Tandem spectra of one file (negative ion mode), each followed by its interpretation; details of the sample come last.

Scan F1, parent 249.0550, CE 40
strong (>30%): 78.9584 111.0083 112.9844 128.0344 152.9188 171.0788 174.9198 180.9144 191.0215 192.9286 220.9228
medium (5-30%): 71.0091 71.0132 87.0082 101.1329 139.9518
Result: Ion C8H13N2O5S-, likely [M-H]- of C8H14N2O5S; structure open. Some main peaks are unassigned, so the spectrum may be mixed. The spectrum may be mixed. tR 111 s.

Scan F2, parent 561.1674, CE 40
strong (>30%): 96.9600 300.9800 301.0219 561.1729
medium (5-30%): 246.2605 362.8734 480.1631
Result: Ranked ion formulas (unconfirmed): C24H35O11P2- 0.47. tR 112 s.

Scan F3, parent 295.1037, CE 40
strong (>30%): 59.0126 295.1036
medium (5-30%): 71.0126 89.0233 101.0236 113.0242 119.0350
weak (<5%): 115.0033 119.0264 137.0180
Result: Ranked ion formulas (unconfirmed): C12H15N4O5- 0.20. tR 112 s.

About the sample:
Species: Triticum aestivum
Instrument: Thermo Q Exactive HF-X Orbitrap
Extract: 80% methanol
Strain: Zhengmai 7698
Material: grain
Method: negative polarity, C18
Run details: sample source: wheat grains; cultivar: ZM7698
Data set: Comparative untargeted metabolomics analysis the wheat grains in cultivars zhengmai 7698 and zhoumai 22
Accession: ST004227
